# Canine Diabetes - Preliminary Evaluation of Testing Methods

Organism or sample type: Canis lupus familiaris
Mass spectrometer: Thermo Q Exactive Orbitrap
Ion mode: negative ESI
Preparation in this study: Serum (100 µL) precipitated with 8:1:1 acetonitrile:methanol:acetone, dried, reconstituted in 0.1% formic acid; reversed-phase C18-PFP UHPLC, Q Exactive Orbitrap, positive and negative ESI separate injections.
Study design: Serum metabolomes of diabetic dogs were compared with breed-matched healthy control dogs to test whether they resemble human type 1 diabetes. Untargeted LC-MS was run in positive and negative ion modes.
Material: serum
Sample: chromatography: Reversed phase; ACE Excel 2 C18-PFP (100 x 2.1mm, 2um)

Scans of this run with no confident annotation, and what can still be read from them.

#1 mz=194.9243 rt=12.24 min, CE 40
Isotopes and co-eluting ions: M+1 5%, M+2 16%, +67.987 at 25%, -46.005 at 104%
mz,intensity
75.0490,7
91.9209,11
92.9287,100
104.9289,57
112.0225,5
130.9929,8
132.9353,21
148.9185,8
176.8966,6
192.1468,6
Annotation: Reads as inorganic or metal-containing ion.

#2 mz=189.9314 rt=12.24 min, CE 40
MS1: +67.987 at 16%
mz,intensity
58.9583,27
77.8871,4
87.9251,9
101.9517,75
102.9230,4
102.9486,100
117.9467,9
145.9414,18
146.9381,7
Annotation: Reads as inorganic or metal-containing ion.

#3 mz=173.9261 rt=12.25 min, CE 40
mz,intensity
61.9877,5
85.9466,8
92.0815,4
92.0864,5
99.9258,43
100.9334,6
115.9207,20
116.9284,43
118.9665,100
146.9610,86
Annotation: Reads as inorganic or metal-containing ion.

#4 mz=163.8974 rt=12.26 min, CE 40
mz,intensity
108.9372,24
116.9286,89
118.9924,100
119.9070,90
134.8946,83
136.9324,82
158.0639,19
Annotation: Reads as inorganic or metal-containing ion.

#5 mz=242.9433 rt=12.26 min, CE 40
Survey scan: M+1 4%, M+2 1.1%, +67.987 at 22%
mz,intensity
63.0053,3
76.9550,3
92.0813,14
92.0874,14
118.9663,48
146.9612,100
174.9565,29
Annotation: Reads as inorganic or metal-containing ion.

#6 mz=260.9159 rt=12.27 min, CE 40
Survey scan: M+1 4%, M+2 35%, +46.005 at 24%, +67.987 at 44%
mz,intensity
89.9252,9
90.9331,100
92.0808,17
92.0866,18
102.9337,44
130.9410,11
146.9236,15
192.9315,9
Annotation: Reads as inorganic or metal-containing ion.

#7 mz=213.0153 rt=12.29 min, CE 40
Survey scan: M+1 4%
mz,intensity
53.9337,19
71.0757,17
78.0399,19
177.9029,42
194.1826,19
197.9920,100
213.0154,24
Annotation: Best ion formula, uncertain: C7H5N2O6-. This scan alone may not settle the call.

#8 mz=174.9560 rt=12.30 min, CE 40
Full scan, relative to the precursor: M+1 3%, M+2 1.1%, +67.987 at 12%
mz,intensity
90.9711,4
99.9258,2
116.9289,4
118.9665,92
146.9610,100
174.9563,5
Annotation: Reads as calcium adduct ion (CaC3H3O6-).

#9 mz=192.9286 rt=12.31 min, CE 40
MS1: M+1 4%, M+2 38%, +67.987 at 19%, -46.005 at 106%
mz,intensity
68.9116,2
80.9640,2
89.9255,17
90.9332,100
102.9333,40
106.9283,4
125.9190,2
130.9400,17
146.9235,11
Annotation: Reads as inorganic or metal-containing ion.

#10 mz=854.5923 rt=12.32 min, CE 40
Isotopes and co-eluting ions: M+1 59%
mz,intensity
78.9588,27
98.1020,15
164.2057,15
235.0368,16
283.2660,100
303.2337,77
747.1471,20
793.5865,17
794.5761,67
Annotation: Ion formula C47H85NO10P-; adduct and structure open.

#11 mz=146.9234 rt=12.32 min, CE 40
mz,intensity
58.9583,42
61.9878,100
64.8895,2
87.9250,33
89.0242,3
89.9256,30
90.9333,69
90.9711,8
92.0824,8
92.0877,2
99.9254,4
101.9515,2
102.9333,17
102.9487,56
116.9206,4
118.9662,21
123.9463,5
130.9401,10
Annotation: Reads as inorganic or metal-containing ion. The spectrum may be mixed.

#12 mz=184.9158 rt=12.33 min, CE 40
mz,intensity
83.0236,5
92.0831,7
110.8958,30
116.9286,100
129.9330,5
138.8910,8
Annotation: Reads as inorganic or metal-containing ion.

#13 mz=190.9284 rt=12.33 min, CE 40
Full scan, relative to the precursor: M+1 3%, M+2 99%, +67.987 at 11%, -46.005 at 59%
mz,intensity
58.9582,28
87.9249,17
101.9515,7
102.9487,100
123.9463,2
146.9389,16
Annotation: Reads as inorganic or metal-containing ion.

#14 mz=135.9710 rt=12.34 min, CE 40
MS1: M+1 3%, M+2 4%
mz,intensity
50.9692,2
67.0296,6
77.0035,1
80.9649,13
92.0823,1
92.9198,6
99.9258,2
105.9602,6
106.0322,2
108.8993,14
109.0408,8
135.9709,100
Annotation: Mass differences fit CH2O to 105.9602. Likely formula C2H3NO4S ([M-H]-, ion C2H2NO4S-).

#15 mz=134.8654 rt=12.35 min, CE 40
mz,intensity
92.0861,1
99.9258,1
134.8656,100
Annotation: Reads as inorganic or metal-containing ion. This scan alone may not settle the call.

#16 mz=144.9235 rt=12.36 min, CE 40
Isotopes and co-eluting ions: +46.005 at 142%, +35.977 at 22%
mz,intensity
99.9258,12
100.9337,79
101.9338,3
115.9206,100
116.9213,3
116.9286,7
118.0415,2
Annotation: Reads as inorganic or metal-containing ion.

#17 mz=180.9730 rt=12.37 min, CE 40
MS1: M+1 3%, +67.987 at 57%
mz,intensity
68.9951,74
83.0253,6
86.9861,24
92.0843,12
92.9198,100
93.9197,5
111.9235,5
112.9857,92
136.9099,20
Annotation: Ion formula C3HF3NaO4-; adduct and structure open. Likely class: Carboxylic acids and derivatives. Another ion of the same compound would help confirm this.

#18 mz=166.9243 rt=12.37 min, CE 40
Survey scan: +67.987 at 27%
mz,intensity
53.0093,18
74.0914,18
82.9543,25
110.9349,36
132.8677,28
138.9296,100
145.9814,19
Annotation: Reads as inorganic or metal-containing ion.

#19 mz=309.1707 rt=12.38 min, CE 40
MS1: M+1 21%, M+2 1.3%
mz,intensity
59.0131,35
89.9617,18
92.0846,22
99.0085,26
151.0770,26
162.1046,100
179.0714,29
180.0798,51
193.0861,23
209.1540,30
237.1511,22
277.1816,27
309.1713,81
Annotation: Best ion formula, uncertain: C17H25O5-.

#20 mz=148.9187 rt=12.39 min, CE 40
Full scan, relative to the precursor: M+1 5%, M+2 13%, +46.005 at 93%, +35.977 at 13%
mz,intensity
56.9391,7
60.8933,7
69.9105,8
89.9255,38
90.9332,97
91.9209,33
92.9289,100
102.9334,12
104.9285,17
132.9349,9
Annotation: Reads as inorganic or metal-containing ion.

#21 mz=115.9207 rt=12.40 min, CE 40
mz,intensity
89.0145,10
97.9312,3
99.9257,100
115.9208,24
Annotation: Reads as inorganic or metal-containing ion. This scan alone may not settle the call.

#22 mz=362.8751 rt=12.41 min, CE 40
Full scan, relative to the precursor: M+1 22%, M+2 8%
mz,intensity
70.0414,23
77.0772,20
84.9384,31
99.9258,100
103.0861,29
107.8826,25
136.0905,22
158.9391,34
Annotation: Reads as inorganic or metal-containing ion. This scan alone may not settle the call.

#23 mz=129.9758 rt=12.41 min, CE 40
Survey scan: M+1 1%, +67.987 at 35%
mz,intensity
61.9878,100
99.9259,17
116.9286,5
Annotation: Reads as inorganic or metal-containing ion.

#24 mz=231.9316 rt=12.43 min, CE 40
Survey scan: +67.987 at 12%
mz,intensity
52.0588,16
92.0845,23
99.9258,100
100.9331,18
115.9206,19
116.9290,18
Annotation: Reads as inorganic or metal-containing ion.

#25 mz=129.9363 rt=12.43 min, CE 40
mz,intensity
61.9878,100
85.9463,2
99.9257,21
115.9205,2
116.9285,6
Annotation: Reads as inorganic or metal-containing ion. The spectrum may be mixed.
